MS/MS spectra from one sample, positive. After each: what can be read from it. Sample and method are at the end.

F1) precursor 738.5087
81.0700:3 95.0855:4 109.1010:4 120.9655:4 123.1154:3 133.1032:2 147.1176:2 164.0069:3 184.0737:19 247.2410:3 263.2367:3 265.2532:5[C18H33O+] 304.2645:39[C20H34NO+] 305.2693:8 306.2789:38[C20H36NO+] 307.2832:5 308.2941:3 313.2739:9[C19H37O3+] 337.2778:5 339.2937:4 575.5014:3 597.4880:4 599.5018:35[C37H68NaO4+] 600.5079:12 601.5182:100[C37H70NaO4+] 602.5220:20 695.4671:3 738.5092:3[C39H74NNaO8P+ (precursor)]
ID: Ion C39H74NNaO8P+, likely [M+Na]+ of C39H74NO8P; structure open. tR 8.0 min.

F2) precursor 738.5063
83.0865:2 95.0855:8[C7H11+] 121.1008:3 123.1163:3 146.9822:3 147.1168:2 164.0087:7[C2H8NNaO4P+] 184.0739:29 239.2364:2 263.2348:4 265.2531:8[C18H33O+] 304.2645:35[C20H34NO+] 305.2662:6 306.2789:31[C20H36NO+] 307.2831:8 308.2921:2 313.2733:11[C19H37O3+] 337.2734:6[C21H37O3+] 339.2888:4 575.5051:5[C37H67O4+] 597.4796:3 599.4193:3 599.5047:33 600.5046:10 601.5193:100 602.5228:22 666.4848:3 738.5059:3[C39H74NNaO8P+ (precursor)]
ID: Ion C39H74NNaO8P+, likely [M+Na]+ of C39H74NO8P; structure open. Class: Glycerophospholipids. tR 8.1 min.

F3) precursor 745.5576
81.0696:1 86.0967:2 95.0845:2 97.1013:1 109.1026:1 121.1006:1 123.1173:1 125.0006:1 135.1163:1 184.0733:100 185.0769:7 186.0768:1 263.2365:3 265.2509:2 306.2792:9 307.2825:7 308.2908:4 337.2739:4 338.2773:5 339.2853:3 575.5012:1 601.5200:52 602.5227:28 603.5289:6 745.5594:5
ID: Tentative composition C41H79NO8P+. tR 8.3 min.

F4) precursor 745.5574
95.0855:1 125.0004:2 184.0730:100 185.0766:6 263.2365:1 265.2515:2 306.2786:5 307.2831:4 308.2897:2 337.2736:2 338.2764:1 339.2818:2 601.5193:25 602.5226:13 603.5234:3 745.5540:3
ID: Tentative composition C41H79NO8P+. tR 8.3 min.

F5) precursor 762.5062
109.1008:3 120.9665:6 124.9986:3 146.9816:14[C2H5NaO4P+] 164.0077:3 184.0732:100 185.0756:18 186.0765:10 306.2801:7[C20H36NO+] 313.2719:4 328.2625:4 330.2754:3 337.2708:7[C19H38NaO3+] 426.2386:16 427.2412:3 457.2334:18 458.2307:3 542.4943:4 561.4847:3 583.4683:6 623.5038:18 624.5065:5 625.5200:46 626.5234:9 666.4791:3 707.4668:5[C40H68O8P+ loss of CH6NNa] 725.5560:3 759.5712:6
ID: Tentative composition C41H74NNaO8P+. Class: Glycerophospholipids. Another ion of the same compound would help confirm this. tR 8.3 min.

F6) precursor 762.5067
86.0962:6[C5H12N+] 120.9660:8 146.9816:12[C2H5NaO4P+] 164.0095:3 184.0730:100 185.0773:25 186.0776:12 239.2358:6[C16H31O+] 306.2777:6 337.2758:8 356.2915:3 359.2570:3 426.2359:15[C20H38NNaO5P+] 427.2457:3 457.2328:28 458.2340:6 542.4922:3 561.4809:5 583.4720:9 621.4806:3 623.5020:22 624.5068:7 625.5201:55 626.5250:12 707.4653:11 725.5592:4 759.5657:8 762.5073:8[C41H74NNaO8P+ (precursor)]
ID: Tentative composition C41H74NNaO8P+. Another ion of the same compound would help confirm this. tR 8.3 min.

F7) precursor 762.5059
109.1007:4 120.9656:6 146.9818:16 164.0070:4 184.0735:100 185.0760:18 186.0775:13 203.1795:3 306.2792:4 337.2712:8 339.2861:3 426.2378:9 457.2320:53[C23H38O7P+] 458.2380:10 542.4946:4[C36H64NO2+] 561.4841:5[C36H65O4+] 583.4693:13 584.4691:4 621.4838:4 623.5054:18[C41H67O4+] 624.5014:6 625.5195:52[C41H69O4+] 626.5254:12 666.4824:4 707.4644:9[C40H68O8P+ loss of C3H5N] 725.5529:4 759.5668:7 762.5131:10[C43H73NO8P+ (precursor)]
ID: Tentative composition C43H73NO8P+. tR 8.4 min.

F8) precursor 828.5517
86.0965:9[C5H12N+] 87.1004:2 124.9993:2 146.9816:52[C2H5NaO4P+] 164.9908:4 184.0731:100 185.0766:4 262.2523:3 339.2896:3 441.2380:2 513.2440:2 526.3242:2 623.5023:9 624.5082:5 625.5189:9 626.5251:3 645.4861:47 646.4893:24 647.5004:54 648.5051:16 649.5084:5 769.4791:39[C43H71NaO8P+ loss of C3H9N] 770.4830:23[C43H72NaO8P+•] 771.4939:40[C43H73NaO8P+ loss of C3H7N] 772.4982:16 773.4979:2 826.5941:4 828.5510:48[C46H80NNaO8P+ (precursor)]
ID: Tentative composition C46H80NNaO8P+. tR 8.5 min.

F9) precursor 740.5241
95.0853:1 184.0736:18 306.2793:100[C20H36NO+] 307.2830:23 308.2867:3 313.2755:1 337.2744:5[C21H37O3+] 575.5031:1 599.5021:3 600.5082:2 601.5193:16[C39H69O4+] 602.5245:6
ID: Ion C41H75NO8P+, likely [M+H]+ of C41H74NO8P; structure open. Class: Glycerophospholipids. tR 8.8 min.
Possible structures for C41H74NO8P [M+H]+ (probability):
  LNAPE 18:2/N-18:2, CCCCCC=CCC=CCCCCCCCC(=O)NCCOP(=O)(O)OCC(O)COC(=O)CCCCCCCC=CCC=CCCCCC, p=0.30
  none of these, p=0.70

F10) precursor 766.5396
86.0969:3 95.0832:1 120.9640:1 124.9993:2 146.9813:11 184.0733:100 185.0749:9 186.0784:6 187.0803:2 457.2314:2 458.2352:4 575.5002:5[C37H67O4+] 583.4774:2 597.4860:8 598.4908:2 601.5125:2 623.5027:3 624.5067:2 625.5195:22[C41H69O4+] 626.5223:9 627.5297:5 721.4783:8[C41H70O8P+ loss of C2H7N] 722.4780:3 758.5719:9 759.5753:4 763.5134:1 763.5887:2 764.5180:1
ID: Composition C43H77NO8P+; not identified further. Class: Glycerophospholipids. A better scan would help confirm this. tR 8.9 min.

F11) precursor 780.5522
86.0964:4 124.9996:2 146.9818:24[C2H5NaO4P+] 164.9923:2 184.0735:100 185.0766:5 465.2373:1 575.5043:9[C37H67O4+] 576.5073:3 597.4858:18 598.4894:7 599.4931:2 721.4780:18[C39H71NaO8P+ loss of C3H9N] 722.4811:8 723.4858:2 780.5523:27[C42H80NNaO8P+ (precursor)]
ID: Tentative composition C42H80NNaO8P+. Class: Glycerophospholipids. tR 8.9 min.

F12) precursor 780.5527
86.0962:3 124.9993:2 146.9818:17[C2H5NaO4P+] 164.9925:1 184.0734:100 185.0766:4 465.2377:1 575.5036:6 576.5067:3 597.4862:12 598.4890:5 599.4919:1 721.4787:13[C39H71NaO8P+ loss of C3H9N] 722.4810:6 723.4847:1 780.5521:19[C42H80NNaO8P+ (precursor)]
ID: Tentative composition C42H80NNaO8P+. Class: Glycerophospholipids. tR 9.4 min.

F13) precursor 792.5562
119.0857:1 120.9651:7 124.9989:2 145.9983:2 146.9817:3 164.0083:15 184.0734:100 185.0769:5 341.3063:5[C21H41O3+] 385.2742:1 443.2552:1 623.5057:1 627.5344:8[C41H71O4+] 628.5375:3 649.5162:17 650.5220:9 651.5334:22[C43H71O4+] 652.5396:9 653.5441:4 654.5450:1 747.4944:10[C43H72O8P+ loss of C2H7N] 748.4958:6 749.5078:2 758.5652:1 780.5527:2 789.0300:2 789.5293:2 790.5382:15
ID: Composition C45H79NO8P+; not identified further. Class: Glycerophospholipids. A better scan would help confirm this. tR 9.6 min.

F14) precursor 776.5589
86.0960:13[C5H12N+] 95.0862:4[C7H11+] 121.1023:2 135.1171:3 146.9818:100 164.9919:6 184.0734:62 185.0755:6 283.2629:4 294.3129:4 307.3001:6[C21H39O+] 311.2964:4 385.2743:62[C25H37O3+] 386.2770:21 392.2937:9 393.2987:4 465.2379:5[C25H38O6P+] 478.3324:3 524.3076:3 575.5044:43[C37H67O4+] 576.5086:10 597.4863:81 598.4882:22 635.5438:9 636.5445:3 721.4785:85 722.4827:25 773.5830:3
ID: Tentative composition C45H79NO7P+. tR 9.7 min.

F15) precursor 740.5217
120.9663:14 164.0079:37[C2H8NNaO4P+] 184.0730:100 185.0766:4 265.2504:4[C16H34NaO+] 283.2626:30[C18H35O2+] 284.2698:8 306.2804:29[C20H36NO+] 307.2826:10 308.2870:3 311.2946:33[C20H39O2+] 312.2981:8 313.2770:4 330.2804:3 426.2368:3 433.2344:4 441.2403:3 577.5208:20[C37H69O4+] 578.5250:9 599.5016:22[C37H68NaO4+] 600.5065:10 601.5154:8[C37H70NaO4+] 603.5380:14 697.4786:15[C37H71NaO8P+ loss of C2H5N] 698.4798:8 737.6059:5 738.4946:3 740.5201:30[C39H76NNaO8P+ (precursor)]
ID: Tentative composition C39H76NNaO8P+. Class: Glycerophospholipids. tR 9.9 min.

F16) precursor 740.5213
95.0852:5[C7H11+] 120.9662:21 135.1153:5 164.0085:54[C2H8NNaO4P+] 184.0732:53 265.2547:10 283.2635:64[C18H35O2+] 284.2673:12 306.2791:21[C20H36NO+] 307.2793:5 308.2952:8[C20H38NO+] 311.2950:49[C20H39O2+] 312.2964:9 313.2764:6 339.2877:5 426.2356:5[C20H38NNaO5P+] 433.2350:11[C21H38O7P+] 577.5215:24[C37H69O4+] 578.5251:11 599.5026:23[C37H68NaO4+] 600.5080:14 601.5164:6[C37H70NaO4+] 603.5344:100 604.5377:20 697.4783:17[C37H71NaO8P+ loss of C2H5N] 698.4830:8 737.6154:6 740.5196:40[C39H76NNaO8P+ (precursor)]
ID: Tentative composition C39H76NNaO8P+. A better scan would help confirm this. tR 9.9 min.

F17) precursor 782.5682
86.0948:8 109.1017:3 133.0852:4 146.9814:53 147.9836:3 184.0720:15 267.2678:5[C18H35O+] 311.2950:100[C20H39O2+] 312.2985:14 577.5231:22[C40H67NO+•] 578.5198:9 599.4977:31 600.5099:12 723.4932:52[C41H72O8P+ loss of C3H9N] 724.4960:21 725.5064:4 782.5669:60[C44H81NO8P+ (precursor)]
ID: Likely the lipid PC 36:4 (C44H80NO8P, [M+H]+). tR 10.8 min.

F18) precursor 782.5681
86.0978:5 133.0853:6 137.1314:4 146.9819:60[C2H5NaO4P+] 147.9867:3 164.9935:3 177.1089:3 184.0783:6 267.2702:3 311.2941:100[C20H39O2+] 312.2992:21 393.2101:2 467.2558:3 504.3545:3 577.5187:21 578.5213:11 579.5318:4 599.5021:30 600.5082:12 601.5256:5 723.4162:6 723.4971:45[C39H73NaO8P+ loss of C3H9N] 724.4926:15 725.4998:5 780.5619:2 782.5680:62
ID: Likely the lipid PC 34:1 (C42H82NO8P, [M+Na]+). tR 10.8 min.

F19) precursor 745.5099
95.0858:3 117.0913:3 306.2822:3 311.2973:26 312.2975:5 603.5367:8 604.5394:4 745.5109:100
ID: Fragments with one fitting formula: 117.0913 C6H13O2+, 95.0858 C7H11+. No confident formula. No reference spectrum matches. tR 11.0 min.

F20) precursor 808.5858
86.0964:6[C5H12N+] 135.1167:2 146.9819:65[C2H5NaO4P+] 164.9928:5[C2H7NaO5P+] 184.0733:100 185.0765:4 265.2552:4 467.2539:5[C23H41NaO6P+] 504.3464:2 526.3256:3 603.5366:23 604.5384:9 605.5540:2 625.5182:49 626.5219:20 627.5294:5 649.5192:3 723.4981:2 747.4831:2 749.5096:54[C41H75NaO8P+ loss of C3H9N] 750.5148:25 751.5157:5 773.4938:2 774.5118:2 782.5648:5 783.5586:3 806.5616:4 808.5845:100[C44H84NNaO8P+ (precursor)]
ID: Composition C44H84NNaO8P+; not identified further. Class: Glycerophospholipids. A better scan would help confirm this. tR 12.2 min.

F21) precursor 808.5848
86.0962:8[C5H12N+] 124.9989:1 146.9818:79[C2H5NaO4P+] 147.9873:1 164.9926:5[C2H7NaO5P+] 184.0733:58 185.0773:3 265.2536:5[C18H33O+] 467.2551:5[C23H41NaO6P+] 504.3424:1 526.3303:2 603.5359:24[C39H71O4+] 604.5409:11 605.5440:3 625.5184:48 626.5221:19 627.5215:5 649.5145:2 723.4919:2 747.4911:2 749.5105:57[C41H75NaO8P+ loss of C3H9N] 750.5127:27 751.5153:6 752.5195:1 773.5101:2 782.5658:3 806.5667:3 808.5844:100[C44H84NNaO8P+ (precursor)]
ID: Composition C44H84NNaO8P+; not identified further. Class: Glycerophospholipids. tR 12.2 min.

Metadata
Instrument: maXis
Study design: Untargeted LC-MS/MS metabolomics of simple and complex foods extracted in ethanol, part of a global food survey (plate 1). Samples were run at different dilutions alongside solvent blanks and standard mixes.
Sample: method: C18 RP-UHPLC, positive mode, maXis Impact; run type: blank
Dataset: FOOD Project - Plate 1
Repository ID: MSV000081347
